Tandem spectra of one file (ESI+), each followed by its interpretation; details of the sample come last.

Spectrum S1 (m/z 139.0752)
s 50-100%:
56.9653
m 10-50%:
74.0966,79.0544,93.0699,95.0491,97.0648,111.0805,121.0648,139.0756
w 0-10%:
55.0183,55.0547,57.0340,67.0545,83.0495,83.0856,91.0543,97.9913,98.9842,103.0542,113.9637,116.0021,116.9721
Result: The ion is C8H11O2+. Estimated probability 1.00. Eluted at 3.5 min.
Peaks:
- 55.0547 = C4H7+ (C4H4O2 lost)
- 57.0340 = C3H5O+ (C5H6O lost)
- 67.0545 = C5H7+ (C3H4O2 lost)
- 79.0544 = C6H7+ (C2H4O2 lost)
- 83.0856 = C6H11+ (C2O2 lost)
- 91.0543 = C7H7+ (CH4O2 lost)
- 93.0699 = C7H9+ (CH2O2 lost)
- 95.0491 = C6H7O+ (C2H4O lost)
- 97.0648 = C6H9O+ (C2H2O lost)
- 103.0542 = C8H7+ (2 H2O lost)
- 111.0805 = C7H11O+ (CO lost)
- 121.0648 = C8H9O+ (H2O lost)
- 139.0756 = C8H11O2+ (precursor)

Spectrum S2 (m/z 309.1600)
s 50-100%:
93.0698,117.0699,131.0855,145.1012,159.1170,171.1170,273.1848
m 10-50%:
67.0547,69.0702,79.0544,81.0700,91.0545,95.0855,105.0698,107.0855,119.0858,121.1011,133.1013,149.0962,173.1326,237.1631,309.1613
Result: Tentative composition C18H26ClO2+. Estimated probability 0.69. Eluted at 3.7 min.
Peaks:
- 67.0547 = C5H7+
- 69.0702 = C5H9+
- 79.0544 = C6H7+
- 81.0700 = C6H9+
- 91.0545 = C7H7+
- 93.0698 = C7H9+
- 95.0855 = C7H11+
- 105.0698 = C8H9+
- 107.0855 = C8H11+
- 117.0699 = C9H9+
- 119.0858 = C9H11+
- 121.1011 = C9H13+
- 131.0855 = C10H11+
- 133.1013 = C10H13+
- 145.1012 = C11H13+
- 149.0962 = C10H13O+
- 159.1170 = C12H15+
- 171.1170 = C13H15+
- 173.1326 = C13H17+
- 237.1631 = C18H21+ (H5ClO2 lost)
- 273.1848 = C18H25O2+ (HCl lost)
- 309.1613 = C18H26ClO2+ (precursor)

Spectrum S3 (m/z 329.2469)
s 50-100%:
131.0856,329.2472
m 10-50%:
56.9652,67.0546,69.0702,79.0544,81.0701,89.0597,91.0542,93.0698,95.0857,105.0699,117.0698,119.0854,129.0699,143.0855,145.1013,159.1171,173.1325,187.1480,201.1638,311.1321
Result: Likely the lipid FA 22:5;O (C22H34O3, [M+H-H2O]+). Estimated probability 0.82. Eluted at 4.0 min.
Peaks:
- 67.0546 = C5H7+
- 69.0702 = C5H9+
- 79.0544 = C6H7+
- 81.0701 = C6H9+
- 91.0542 = C7H7+
- 93.0698 = C7H9+
- 95.0857 = C7H11+
- 105.0699 = C8H9+
- 117.0698 = C9H9+
- 119.0854 = C9H11+
- 129.0699 = C10H9+
- 131.0856 = C10H11+
- 143.0855 = C11H11+
- 145.1013 = C11H13+
- 159.1171 = C12H15+
- 173.1325 = C13H17+
- 187.1480 = C14H19+
- 201.1638 = C15H21+
- 329.2472 = C22H33O2+ (precursor)

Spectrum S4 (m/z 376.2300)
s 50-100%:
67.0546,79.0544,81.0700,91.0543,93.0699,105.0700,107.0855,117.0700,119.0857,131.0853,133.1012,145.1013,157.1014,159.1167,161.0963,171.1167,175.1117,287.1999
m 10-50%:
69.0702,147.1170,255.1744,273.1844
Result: Tentative composition C22H34NO2S+. Estimated probability 0.64. Eluted at 4.0 min.
Peaks:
- 67.0546 = C5H7+
- 69.0702 = C5H9+
- 79.0544 = C6H7+
- 81.0700 = C6H9+
- 91.0543 = C7H7+
- 93.0699 = C7H9+
- 105.0700 = C8H9+
- 107.0855 = C8H11+
- 117.0700 = C9H9+
- 119.0857 = C9H11+
- 131.0853 = C10H11+
- 133.1012 = C10H13+
- 145.1013 = C11H13+
- 147.1170 = C11H15+
- 157.1014 = C12H13+
- 159.1167 = C12H15+
- 161.0963 = C11H13O+
- 171.1167 = C13H15+
- 175.1117 = C12H15O+
- 255.1744 = C18H23O+
- 273.1844 = C18H25O2+
- 287.1999 = C19H27O2+ (C3H7NS lost)

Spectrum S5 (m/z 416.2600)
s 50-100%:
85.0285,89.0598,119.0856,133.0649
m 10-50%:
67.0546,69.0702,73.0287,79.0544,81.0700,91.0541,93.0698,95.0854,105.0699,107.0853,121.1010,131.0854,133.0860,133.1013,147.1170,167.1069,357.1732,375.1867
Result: Fragments with one fitting formula: 147.1170 C11H15+, 133.1013 C10H13+, 133.0860 C6H13O3+, 131.0854 C10H11+, 121.1010 C9H13+, 119.0856 C9H11+, 107.0853 C8H11+, 105.0699 C8H9+, 95.0854 C7H11+, 93.0698 C7H9+, 91.0541 C7H7+, 89.0598 C4H9O2+, 85.0285 C4H5O2+, 81.0700 C6H9+, 79.0544 C6H7+, 73.0287 C3H5O2+, 69.0702 C5H9+, 67.0546 C5H7+. No confident formula. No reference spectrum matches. Eluted at 4.1 min.

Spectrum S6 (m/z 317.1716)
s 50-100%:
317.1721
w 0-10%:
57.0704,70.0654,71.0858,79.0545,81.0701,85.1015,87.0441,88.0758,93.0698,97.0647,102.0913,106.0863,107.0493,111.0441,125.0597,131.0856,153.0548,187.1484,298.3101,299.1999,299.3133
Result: Fragments with one fitting formula: 153.0548 C8H9O3+, 131.0856 C10H11+, 125.0597 C7H9O2+, 111.0441 C6H7O2+, 107.0493 C7H7O+, 106.0863 C4H12NO2+, 102.0913 C5H12NO+, 97.0647 C6H9O+, 93.0698 C7H9+, 88.0758 C4H10NO+, 87.0441 C4H7O2+, 85.1015 C6H13+, 81.0701 C6H9+, 79.0545 C6H7+, 71.0858 C5H11+, 70.0654 C4H8N+, 57.0704 C4H9+. No confident formula. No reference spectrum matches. Eluted at 4.1 min.

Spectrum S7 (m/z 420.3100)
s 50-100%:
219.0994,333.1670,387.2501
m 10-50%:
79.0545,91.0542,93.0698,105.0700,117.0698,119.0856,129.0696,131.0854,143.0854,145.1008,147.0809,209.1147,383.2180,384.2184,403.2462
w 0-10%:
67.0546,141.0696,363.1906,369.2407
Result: Tentative composition C25H42NO4+. Eluted at 4.2 min.

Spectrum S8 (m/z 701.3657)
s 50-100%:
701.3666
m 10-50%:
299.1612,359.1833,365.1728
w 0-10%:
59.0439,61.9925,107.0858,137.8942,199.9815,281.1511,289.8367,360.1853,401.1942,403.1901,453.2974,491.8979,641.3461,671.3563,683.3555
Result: Mass differences fit C2H4O2 to 641.3461. Formula candidates: C40H54NaO9+ (83% of fragment height). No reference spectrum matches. Eluted at 4.2 min.

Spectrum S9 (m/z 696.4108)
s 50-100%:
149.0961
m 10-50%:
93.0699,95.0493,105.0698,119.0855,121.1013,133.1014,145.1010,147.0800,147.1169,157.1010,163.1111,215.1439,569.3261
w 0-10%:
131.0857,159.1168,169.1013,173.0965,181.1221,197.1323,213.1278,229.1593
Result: Fragments with one fitting formula: 169.1013 C13H13+, 159.1168 C12H15+, 157.1010 C12H13+, 149.0961 C10H13O+, 147.1169 C11H15+, 145.1010 C11H13+, 133.1014 C10H13+, 131.0857 C10H11+, 121.1013 C9H13+, 119.0855 C9H11+, 105.0698 C8H9+, 95.0493 C6H7O+, 93.0699 C7H9+. Formula candidates: C40H58NO9+ (100% of fragment height). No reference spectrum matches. Eluted at 4.2 min.

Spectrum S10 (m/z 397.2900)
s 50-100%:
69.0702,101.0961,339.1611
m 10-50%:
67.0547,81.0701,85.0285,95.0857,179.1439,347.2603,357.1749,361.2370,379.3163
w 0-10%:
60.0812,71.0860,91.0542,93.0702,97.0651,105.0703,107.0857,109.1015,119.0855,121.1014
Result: Fragments with one fitting formula: 121.1014 C9H13+, 119.0855 C9H11+, 109.1015 C8H13+, 107.0857 C8H11+, 105.0703 C8H9+, 101.0961 C6H13O+, 97.0651 C6H9O+, 95.0857 C7H11+, 93.0702 C7H9+, 91.0542 C7H7+, 85.0285 C4H5O2+, 81.0701 C6H9+, 71.0860 C5H11+, 69.0702 C5H9+, 67.0547 C5H7+, 60.0812 C3H10N+. No confident formula. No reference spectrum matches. Eluted at 4.3 min.

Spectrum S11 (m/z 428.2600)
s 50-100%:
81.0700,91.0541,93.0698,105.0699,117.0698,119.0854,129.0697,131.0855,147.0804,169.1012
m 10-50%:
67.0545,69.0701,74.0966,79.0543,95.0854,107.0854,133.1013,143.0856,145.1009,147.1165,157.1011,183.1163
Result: Fragments with one fitting formula: 169.1012 C13H13+, 157.1011 C12H13+, 147.1165 C11H15+, 145.1009 C11H13+, 143.0856 C11H11+, 133.1013 C10H13+, 131.0855 C10H11+, 129.0697 C10H9+, 119.0854 C9H11+, 117.0698 C9H9+, 107.0854 C8H11+, 105.0699 C8H9+, 95.0854 C7H11+, 93.0698 C7H9+, 91.0541 C7H7+, 81.0700 C6H9+, 79.0543 C6H7+, 74.0966 C4H12N+, 69.0701 C5H9+, 67.0545 C5H7+. No confident formula. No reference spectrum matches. Eluted at 4.5 min.

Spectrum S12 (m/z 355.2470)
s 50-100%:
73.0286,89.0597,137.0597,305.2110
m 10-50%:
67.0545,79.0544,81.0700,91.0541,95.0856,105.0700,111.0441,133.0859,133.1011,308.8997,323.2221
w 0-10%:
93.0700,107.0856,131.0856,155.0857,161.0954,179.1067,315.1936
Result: Likely formula C20H34O5 ([M+H]+, ion C20H35O5+). Estimated probability 0.89. Eluted at 4.5 min.
Peaks:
- 67.0545 = C5H7+
- 73.0286 = C3H5O2+
- 79.0544 = C6H7+
- 81.0700 = C6H9+
- 91.0541 = C7H7+
- 93.0700 = C7H9+
- 95.0856 = C7H11+
- 105.0700 = C8H9+
- 107.0856 = C8H11+
- 111.0441 = C6H7O2+
- 131.0856 = C10H11+
- 133.1011 = C10H13+
- 137.0597 = C8H9O2+
- 155.0857 = C12H11+
- 161.0954 = C11H13O+
- 179.1067 = C11H15O2+
- 305.2110 = C19H29O3+ (CH6O2 lost)
- 323.2221 = C19H31O4+ (CH4O lost)

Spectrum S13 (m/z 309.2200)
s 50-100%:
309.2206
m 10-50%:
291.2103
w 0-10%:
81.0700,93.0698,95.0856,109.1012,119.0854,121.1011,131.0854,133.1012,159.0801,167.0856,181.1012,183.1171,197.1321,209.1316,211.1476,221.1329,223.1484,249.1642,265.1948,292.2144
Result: Tentative composition C22H29O+. This scan alone may not settle the call. Estimated probability 0.85. Eluted at 4.5 min.
Peaks:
- 81.0700 = C6H9+
- 93.0698 = C7H9+
- 95.0856 = C7H11+
- 109.1012 = C8H13+
- 119.0854 = C9H11+
- 121.1011 = C9H13+
- 131.0854 = C10H11+
- 133.1012 = C10H13+
- 159.0801 = C11H11O+
- 167.0856 = C13H11+
- 181.1012 = C14H13+
- 183.1171 = C14H15+
- 197.1321 = C15H17+
- 209.1316 = C16H17+
- 211.1476 = C16H19+ (C6H10O lost)
- 221.1329 = C17H17+ (C5H12O lost)
- 223.1484 = C17H19+ (C5H10O lost)
- 249.1642 = C19H21+ (C3H8O lost)
- 265.1948 = C20H25+ (C2H4O lost)
- 291.2103 = C22H27+ (H2O lost)
- 309.2206 = C22H29O+ (precursor)

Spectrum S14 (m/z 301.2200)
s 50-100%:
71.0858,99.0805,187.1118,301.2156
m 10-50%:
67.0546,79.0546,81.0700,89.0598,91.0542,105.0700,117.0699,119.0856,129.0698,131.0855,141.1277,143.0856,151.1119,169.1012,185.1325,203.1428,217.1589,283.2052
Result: Fragments with one fitting formula: 141.1277 C9H17O+, 99.0805 C6H11O+, 91.0542 C7H7+, 89.0598 C4H9O2+, 81.0700 C6H9+, 79.0546 C6H7+, 71.0858 C5H11+, 67.0546 C5H7+. No confident formula. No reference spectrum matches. Eluted at 4.5 min.

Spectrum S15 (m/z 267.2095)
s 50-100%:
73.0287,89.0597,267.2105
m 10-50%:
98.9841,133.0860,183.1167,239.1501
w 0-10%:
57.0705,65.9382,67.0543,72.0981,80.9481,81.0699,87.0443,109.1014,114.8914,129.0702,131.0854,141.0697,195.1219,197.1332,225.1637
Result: Tentative composition C20H27+. This scan alone may not settle the call. Much of the strong signal is not assigned to this ion. Eluted at 4.5 min.

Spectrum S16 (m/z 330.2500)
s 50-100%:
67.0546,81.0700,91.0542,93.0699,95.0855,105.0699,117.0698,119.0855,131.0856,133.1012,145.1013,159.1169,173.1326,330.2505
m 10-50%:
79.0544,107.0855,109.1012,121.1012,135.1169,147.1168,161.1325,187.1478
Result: Tentative composition C22H33O2+. The selected precursor is its M+1 isotope peak. Estimated probability 0.73. Eluted at 4.6 min.

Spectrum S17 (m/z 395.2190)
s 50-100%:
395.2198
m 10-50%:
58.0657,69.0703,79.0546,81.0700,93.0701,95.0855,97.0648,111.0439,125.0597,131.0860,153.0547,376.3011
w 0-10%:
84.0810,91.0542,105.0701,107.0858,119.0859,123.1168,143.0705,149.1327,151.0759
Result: Fragments with one fitting formula: 153.0547 C8H9O3+, 151.0759 C9H11O2+, 149.1327 C11H17+, 143.0705 C7H11O3+, 131.0860 C10H11+, 125.0597 C7H9O2+, 123.1168 C9H15+, 119.0859 C9H11+, 111.0439 C6H7O2+, 107.0858 C8H11+, 105.0701 C8H9+, 97.0648 C6H9O+, 95.0855 C7H11+, 93.0701 C7H9+, 91.0542 C7H7+, 84.0810 C5H10N+, 81.0700 C6H9+, 79.0546 C6H7+, 69.0703 C5H9+, 58.0657 C3H8N+. No confident formula. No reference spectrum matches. Eluted at 4.6 min.

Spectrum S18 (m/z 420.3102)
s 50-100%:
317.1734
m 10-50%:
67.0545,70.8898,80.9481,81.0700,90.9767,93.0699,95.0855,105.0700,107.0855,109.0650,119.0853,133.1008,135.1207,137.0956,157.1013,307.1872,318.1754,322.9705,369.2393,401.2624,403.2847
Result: Tentative composition C25H42NO4+. Eluted at 4.6 min.

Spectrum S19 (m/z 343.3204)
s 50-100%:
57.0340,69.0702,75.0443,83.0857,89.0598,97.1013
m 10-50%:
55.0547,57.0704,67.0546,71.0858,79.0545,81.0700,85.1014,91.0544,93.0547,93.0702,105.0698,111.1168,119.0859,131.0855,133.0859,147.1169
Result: Likely the lipid MG O-18:1 (C21H42O3, [M+H]+). Estimated probability 0.72. Eluted at 4.7 min.
Peaks:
- 55.0547 = C4H7+
- 57.0340 = C3H5O+
- 57.0704 = C4H9+
- 67.0546 = C5H7+
- 69.0702 = C5H9+
- 71.0858 = C5H11+
- 75.0443 = C3H7O2+
- 79.0545 = C6H7+
- 81.0700 = C6H9+
- 83.0857 = C6H11+
- 85.1014 = C6H13+
- 91.0544 = C7H7+
- 93.0547 = C3H9O3+
- 93.0702 = C7H9+
- 97.1013 = C7H13+
- 105.0698 = C8H9+
- 111.1168 = C8H15+
- 119.0859 = C9H11+
- 147.1169 = C11H15+

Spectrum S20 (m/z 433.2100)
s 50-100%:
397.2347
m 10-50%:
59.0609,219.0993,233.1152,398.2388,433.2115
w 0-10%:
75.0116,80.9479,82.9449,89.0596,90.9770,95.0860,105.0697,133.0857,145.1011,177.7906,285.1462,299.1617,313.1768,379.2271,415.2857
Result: Mass differences fit HCl to 397.2347. Fragments with one fitting formula: 89.0596 C4H9O2+, 59.0609 C2H7N2+. No confident formula. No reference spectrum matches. Eluted at 4.7 min.

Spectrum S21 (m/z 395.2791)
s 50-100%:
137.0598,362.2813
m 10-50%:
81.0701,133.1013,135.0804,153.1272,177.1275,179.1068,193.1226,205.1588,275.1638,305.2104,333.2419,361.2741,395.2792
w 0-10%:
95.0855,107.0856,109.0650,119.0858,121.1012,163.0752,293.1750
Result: Tentative composition C23H39O5+. Estimated probability 0.86. Eluted at 4.8 min.
Peaks:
- 81.0701 = C6H9+
- 95.0855 = C7H11+
- 107.0856 = C8H11+
- 109.0650 = C7H9O+
- 119.0858 = C9H11+
- 121.1012 = C9H13+
- 133.1013 = C10H13+
- 135.0804 = C9H11O+
- 137.0598 = C8H9O2+
- 153.1272 = C10H17O+
- 163.0752 = C10H11O2+
- 177.1275 = C12H17O+
- 179.1068 = C11H15O2+
- 193.1226 = C12H17O2+
- 205.1588 = C14H21O+
- 293.1750 = C17H25O4+
- 305.2104 = C19H29O3+ (C4H10O2 lost)
- 333.2419 = C21H33O3+ (C2H6O2 lost)
- 395.2792 = C23H39O5+ (precursor)
Structure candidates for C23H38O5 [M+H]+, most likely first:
- Gemeprost, CCCCC(C)(C)C(O)C=CC1C(O)CC(=O)C1CCCCC=CC(=O)OC: 0.47
- none of these: 0.53

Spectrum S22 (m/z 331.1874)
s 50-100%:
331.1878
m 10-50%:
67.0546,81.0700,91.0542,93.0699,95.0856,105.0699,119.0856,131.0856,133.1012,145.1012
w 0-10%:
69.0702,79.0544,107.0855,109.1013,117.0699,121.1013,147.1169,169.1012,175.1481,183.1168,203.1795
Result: Likely formula C18H28O4 ([M+Na]+, ion C18H28NaO4+). Estimated probability 0.88. Eluted at 4.8 min.
Peaks:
- 67.0546 = C5H7+
- 69.0702 = C5H9+
- 79.0544 = C6H7+
- 81.0700 = C6H9+
- 91.0542 = C7H7+
- 93.0699 = C7H9+
- 95.0856 = C7H11+
- 105.0699 = C8H9+
- 107.0855 = C8H11+
- 109.1013 = C8H13+
- 117.0699 = C9H9+
- 119.0856 = C9H11+
- 121.1013 = C9H13+
- 131.0856 = C10H11+
- 133.1012 = C10H13+
- 145.1012 = C11H13+
- 147.1169 = C11H15+
- 169.1012 = C13H13+
- 175.1481 = C13H19+
- 203.1795 = C15H23+
- 331.1878 = C18H28NaO4+ (precursor)

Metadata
Source given for the study: environmental samples
Instrument: Q Exactive
Preparation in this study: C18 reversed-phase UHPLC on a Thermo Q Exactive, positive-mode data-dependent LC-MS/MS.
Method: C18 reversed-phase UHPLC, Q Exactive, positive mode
Project: EMP 500 Metabolomics
